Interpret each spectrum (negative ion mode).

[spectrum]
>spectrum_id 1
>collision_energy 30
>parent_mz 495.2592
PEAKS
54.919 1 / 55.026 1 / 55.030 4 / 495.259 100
Composition C26H39O9-; not identified further. Another ion of the same compound would help confirm this. Retention time: 257 s.

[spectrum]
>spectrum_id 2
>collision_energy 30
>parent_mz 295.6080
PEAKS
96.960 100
Reads as inorganic or metal-containing ion. Estimated probability 0.80. The spectrum may be mixed. Retention time: 253 s.

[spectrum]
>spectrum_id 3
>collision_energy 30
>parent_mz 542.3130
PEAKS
96.960 9 <HO4S-> / 297.117 2 / 405.716 1 / 510.254 1
542.312 100 <precursor>
Composition C28H48NO7S-; not identified further. Likely class: Steroids and steroid derivatives. A better scan would help confirm this. Estimated probability 0.91. Retention time: 256 s.

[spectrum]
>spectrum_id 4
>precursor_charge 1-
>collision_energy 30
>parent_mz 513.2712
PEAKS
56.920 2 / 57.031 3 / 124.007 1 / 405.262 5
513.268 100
Ion formula probably C26H41O10-. Another ion of the same compound would help confirm this. Retention time: 260 s.

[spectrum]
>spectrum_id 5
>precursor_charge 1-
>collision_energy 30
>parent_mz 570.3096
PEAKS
80.965 14 <HO3S-> / 96.960 7 <HO4S-> / 122.976 9 <C2H3O4S-> / 124.007 100 <C2H6NO3S->
125.010 8 / 126.003 44 <C5H4NOS-> / 143.086 6 <C11H11-> / 180.889 6
203.873 5 / 241.752 5 / 296.107 7 <C21H14NO-> / 297.118 20 <C18H19NOS-•>
396.183 9 <C20H30NO5S- loss of C9H18O3> / 397.126 6 / 514.285 18 / 525.307 5
526.309 21
Ion C29H48NO8S-, likely [M-H]- of C29H49NO8S; structure open. A better scan would help confirm this. Estimated probability 0.79. Retention time: 251 s.

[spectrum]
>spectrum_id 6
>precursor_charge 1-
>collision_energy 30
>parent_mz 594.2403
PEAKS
514.283 31 <C26H44NO7S- loss of SO3> / 515.286 100 <C26H43O10- loss of HNS2> / 516.285 8
Ion formula probably C26H44NO10S2-. Likely class: Steroids and steroid derivatives. Estimated probability 0.59. Retention time: 256 s.

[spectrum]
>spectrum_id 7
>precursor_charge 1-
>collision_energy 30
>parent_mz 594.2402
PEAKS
514.283 33 <C26H44NO7S- loss of SO3> / 515.286 100 <C26H43O10- loss of HNS2> / 516.285 7
Ion formula probably C26H44NO10S2-. Likely class: Steroids and steroid derivatives. Estimated probability 0.59. Retention time: 252 s.

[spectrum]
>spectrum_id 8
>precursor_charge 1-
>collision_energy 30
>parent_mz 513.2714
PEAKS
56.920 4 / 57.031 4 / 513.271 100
Ion formula probably C26H41O10-. Another ion of the same compound would help confirm this. Retention time: 253 s.

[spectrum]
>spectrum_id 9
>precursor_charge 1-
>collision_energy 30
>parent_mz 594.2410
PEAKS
514.283 31 <C26H44NO7S- loss of SO3> / 515.286 100 <C26H43O10- loss of HNS2> / 516.285 7
Ion formula probably C26H44NO10S2-. Likely class: Steroids and steroid derivatives. Estimated probability 0.59. Retention time: 253 s.

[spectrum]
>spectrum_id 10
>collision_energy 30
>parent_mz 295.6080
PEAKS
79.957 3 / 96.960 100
Reads as inorganic or metal-containing ion. Estimated probability 0.80. Retention time: 258 s.

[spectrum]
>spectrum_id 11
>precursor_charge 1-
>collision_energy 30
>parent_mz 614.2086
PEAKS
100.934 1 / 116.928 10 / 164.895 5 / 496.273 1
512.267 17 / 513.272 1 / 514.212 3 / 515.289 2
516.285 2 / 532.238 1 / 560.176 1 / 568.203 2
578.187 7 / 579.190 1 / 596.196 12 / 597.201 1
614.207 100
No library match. Formula: undetermined. Mass differences fit 2 H2O to 578.187, CH2O2 to 568.203. Retention time: 251 s.

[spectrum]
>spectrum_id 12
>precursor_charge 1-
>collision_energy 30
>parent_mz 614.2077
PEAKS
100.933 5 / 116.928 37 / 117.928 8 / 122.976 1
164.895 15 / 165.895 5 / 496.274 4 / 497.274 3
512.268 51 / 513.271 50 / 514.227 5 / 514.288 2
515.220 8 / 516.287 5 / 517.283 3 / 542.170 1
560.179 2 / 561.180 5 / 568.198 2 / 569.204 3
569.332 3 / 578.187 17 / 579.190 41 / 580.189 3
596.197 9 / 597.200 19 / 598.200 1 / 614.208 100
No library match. Formula: undetermined. Mass differences fit H2O to 596.197, 2 H2O to 578.187. Retention time: 256 s.

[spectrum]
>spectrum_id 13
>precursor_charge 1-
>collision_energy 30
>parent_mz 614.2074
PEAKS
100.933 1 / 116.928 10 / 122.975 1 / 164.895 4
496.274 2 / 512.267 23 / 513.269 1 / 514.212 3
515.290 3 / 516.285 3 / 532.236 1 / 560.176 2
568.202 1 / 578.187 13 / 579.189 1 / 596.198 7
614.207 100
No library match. Formula: undetermined. Mass differences fit H2O to 596.198, 2 H2O to 578.187. Retention time: 255 s.

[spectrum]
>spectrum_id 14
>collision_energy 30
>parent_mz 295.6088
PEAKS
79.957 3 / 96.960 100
Reads as inorganic or metal-containing ion. Estimated probability 0.80. Retention time: 260 s.

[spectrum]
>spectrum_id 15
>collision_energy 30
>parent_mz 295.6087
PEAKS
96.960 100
Reads as inorganic or metal-containing ion. Estimated probability 0.80. Retention time: 255 s.

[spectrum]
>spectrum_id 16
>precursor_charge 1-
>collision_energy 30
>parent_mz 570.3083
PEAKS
124.007 8 <C2H6NO3S-> / 407.279 3 <C24H39O5- loss of C5H9NO3S> / 408.283 3 / 570.309 100 <precursor>
Ion C29H48NO8S-, likely [M-H]- of C29H49NO8S; structure open. A better scan would help confirm this. Estimated probability 0.79. Retention time: 253 s.

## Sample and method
Species: Mus musculus
Acquired on: Thermo Orbitrap Exploris 120
This injection: extract: 80% methanol-water; treatment: saline control (gavage); strain: C57BL/6J; dose: 0 mg/kg; material: ileal contents; time: 8 weeks
Study: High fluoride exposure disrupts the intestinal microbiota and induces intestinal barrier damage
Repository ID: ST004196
